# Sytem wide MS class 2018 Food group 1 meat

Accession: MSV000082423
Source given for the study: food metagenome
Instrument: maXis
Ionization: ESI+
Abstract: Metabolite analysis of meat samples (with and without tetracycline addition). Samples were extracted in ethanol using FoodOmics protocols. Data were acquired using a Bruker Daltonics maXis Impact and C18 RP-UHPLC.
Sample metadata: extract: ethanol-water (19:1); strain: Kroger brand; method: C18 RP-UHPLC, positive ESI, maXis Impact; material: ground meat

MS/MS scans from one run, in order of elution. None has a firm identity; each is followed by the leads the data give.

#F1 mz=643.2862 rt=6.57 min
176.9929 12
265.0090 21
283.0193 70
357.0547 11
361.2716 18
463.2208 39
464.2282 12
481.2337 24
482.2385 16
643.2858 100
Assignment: A weak lead: LPI 20:4, C29H49O12P, [M+Na]+.
Fragment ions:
357.0547: C9H19NaO11P+
463.2208: C23H37NaO6P+
464.2282: C23H38NaO6P+•
481.2337: C25H38O7P+
482.2385: C23H40NaO7P+•
643.2858: precursor

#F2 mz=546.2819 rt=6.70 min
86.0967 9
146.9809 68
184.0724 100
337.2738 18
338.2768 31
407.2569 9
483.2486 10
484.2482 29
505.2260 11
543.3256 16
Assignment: Ion formula C26H45NO9P+; adduct and structure open. A better scan would help confirm this.

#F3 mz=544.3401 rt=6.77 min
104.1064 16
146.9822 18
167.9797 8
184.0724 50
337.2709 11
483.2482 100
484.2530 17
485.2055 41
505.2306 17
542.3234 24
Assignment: Ion formula C28H51NO7P+; adduct and structure open. A better scan would help confirm this. Much of the strong signal is not assigned to this ion.

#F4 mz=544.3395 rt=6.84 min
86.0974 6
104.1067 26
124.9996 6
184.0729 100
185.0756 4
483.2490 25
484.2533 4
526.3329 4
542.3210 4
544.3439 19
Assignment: Probably LPC 20:4, C28H50NO7P, as [M+H]+.
Fragment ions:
104.1067: C5H14NO+
124.9996: C2H6O4P+
184.0729: C5H15NO4P+
544.3439: precursor

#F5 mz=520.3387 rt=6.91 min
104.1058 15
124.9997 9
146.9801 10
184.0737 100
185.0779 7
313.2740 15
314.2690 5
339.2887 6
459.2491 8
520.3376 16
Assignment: A weak lead: LPC 18:2, C26H50NO7P, [M+H]+. Another ion of the same compound would help confirm this.
Fragment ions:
104.1058: C5H14NO+
124.9997: C2H6O4P+
184.0737: C5H15NO4P+
313.2740: C19H37O3+
314.2690: C18H36NO3+
339.2887: C21H39O3+
520.3376: precursor

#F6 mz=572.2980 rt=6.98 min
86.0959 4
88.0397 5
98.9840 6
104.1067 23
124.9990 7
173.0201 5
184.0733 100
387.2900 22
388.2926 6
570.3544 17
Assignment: A weak lead: LPS 22:5, C28H46NO9P, [M+H]+.
Fragment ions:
86.0959: C5H12N+
88.0397: C3H6NO2+
98.9840: H4O4P+
104.1067: C5H14NO+
124.9990: C2H6O4P+
173.0201: C3H10O6P+
184.0733: C5H15NO4P+
387.2900: C25H39O3+

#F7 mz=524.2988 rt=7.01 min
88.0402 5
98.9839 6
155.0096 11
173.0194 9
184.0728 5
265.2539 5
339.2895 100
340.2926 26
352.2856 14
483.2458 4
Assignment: Ion formula C24H47NO9P+; adduct and structure open. A better scan would help confirm this.
Fragment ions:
98.9839: H4O4P+
155.0096: C3H8O5P+
173.0194: C3H10O6P+
184.0728: C5H15NO4P+
339.2895: C21H39O3+

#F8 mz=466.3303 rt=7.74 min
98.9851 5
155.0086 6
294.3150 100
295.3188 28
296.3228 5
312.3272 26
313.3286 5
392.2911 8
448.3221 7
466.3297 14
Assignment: A weak lead: LPE O-18:1, C23H48NO6P, [M+H]+. Another ion of the same compound would help confirm this.
Fragment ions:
294.3150: C20H40N+
392.2911: C20H43NO4P+ (loss of C3H6O2)
466.3297: precursor

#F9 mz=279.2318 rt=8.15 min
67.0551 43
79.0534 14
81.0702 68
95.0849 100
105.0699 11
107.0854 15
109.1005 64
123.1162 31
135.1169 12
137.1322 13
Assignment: Probably FA 18:3, C18H30O2, as [M+H]+.
Fragment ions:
79.0534: C6H7+
81.0702: C6H9+
95.0849: C7H11+
105.0699: C8H9+
107.0854: C8H11+
109.1005: C8H13+
123.1162: C9H15+
135.1169: C10H15+
137.1322: C10H17+

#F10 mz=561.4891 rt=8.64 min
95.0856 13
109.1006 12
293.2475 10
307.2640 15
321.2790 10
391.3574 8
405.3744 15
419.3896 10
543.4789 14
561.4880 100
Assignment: Ion formula C36H65O4+; adduct and structure open. Likely class: Fatty Acyls.
Fragment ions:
95.0856: C7H11+
109.1006: C8H13+
293.2475: C19H33O2+
321.2790: C21H37O2+
391.3574: C26H47O2+
561.4880: precursor

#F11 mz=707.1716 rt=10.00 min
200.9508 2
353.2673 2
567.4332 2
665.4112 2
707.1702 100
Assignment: Reads as siloxane background ion. A better scan would help confirm this.

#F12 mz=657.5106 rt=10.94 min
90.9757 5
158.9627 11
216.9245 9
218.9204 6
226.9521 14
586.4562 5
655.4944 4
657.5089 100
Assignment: Reads as inorganic or metal-containing ion.

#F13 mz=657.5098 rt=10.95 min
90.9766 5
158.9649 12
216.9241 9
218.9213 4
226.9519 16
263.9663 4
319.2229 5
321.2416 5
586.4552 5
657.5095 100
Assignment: Reads as inorganic or metal-containing ion.

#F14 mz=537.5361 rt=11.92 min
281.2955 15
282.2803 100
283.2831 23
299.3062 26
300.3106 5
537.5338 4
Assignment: Best ion formula, uncertain: C34H69N2O2+. A better scan would help confirm this.

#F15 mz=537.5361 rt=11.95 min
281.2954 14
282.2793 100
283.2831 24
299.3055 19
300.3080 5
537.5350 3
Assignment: [M+H]+ of C34H68N2O2; a weak lead is N-[2-(hexadecanoylamino)ethyl]hexadecanamide, CCCCCCCCCCCCCCCC(=O)NCCNC(=O)CCCCCCCCCCCCCCC or something close to it.
Fragment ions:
281.2954: C18H37N2+
282.2793: C18H36NO+
299.3055: C18H39N2O+
537.5350: precursor
Structure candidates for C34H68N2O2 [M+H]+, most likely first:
N-[2-(hexadecanoylamino)ethyl]hexadecanamide, CCCCCCCCCCCCCCCC(=O)NCCNC(=O)CCCCCCCCCCCCCCC: 68%
something else: 32%

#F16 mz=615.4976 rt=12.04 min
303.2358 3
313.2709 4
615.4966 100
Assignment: Best ion formula, uncertain: C39H67O5+. A better scan would help confirm this.

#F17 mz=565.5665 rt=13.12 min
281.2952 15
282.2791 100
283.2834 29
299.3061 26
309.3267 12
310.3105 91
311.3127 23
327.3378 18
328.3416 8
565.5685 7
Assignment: [M+H]+ of C36H72N2O2; a weak lead is N-[2-(hexadecanoylamino)ethyl]octadecanamide, CCCCCCCCCCCCCCCCCC(=O)NCCNC(=O)CCCCCCCCCCCCCCC or something close to it. Likely class: Fatty Acyls.
Fragment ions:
281.2952: C18H37N2+
282.2791: C18H36NO+
299.3061: C18H39N2O+
309.3267: C20H41N2+
310.3105: C20H40NO+
565.5685: precursor
Structure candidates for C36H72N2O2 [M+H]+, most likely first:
N-[2-(hexadecanoylamino)ethyl]octadecanamide, CCCCCCCCCCCCCCCCCC(=O)NCCNC(=O)CCCCCCCCCCCCCCC: 56%
something else: 44%

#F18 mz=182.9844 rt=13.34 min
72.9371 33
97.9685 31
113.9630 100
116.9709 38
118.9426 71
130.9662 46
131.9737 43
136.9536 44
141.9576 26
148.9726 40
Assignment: Reads as inorganic or metal-containing ion.

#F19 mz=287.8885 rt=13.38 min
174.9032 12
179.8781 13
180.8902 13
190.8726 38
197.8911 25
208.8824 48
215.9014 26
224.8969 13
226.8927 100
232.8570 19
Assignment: Reads as inorganic or metal-containing ion.

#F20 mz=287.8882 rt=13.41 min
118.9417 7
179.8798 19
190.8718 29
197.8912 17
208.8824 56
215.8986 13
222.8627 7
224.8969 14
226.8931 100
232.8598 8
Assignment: Reads as inorganic or metal-containing ion.
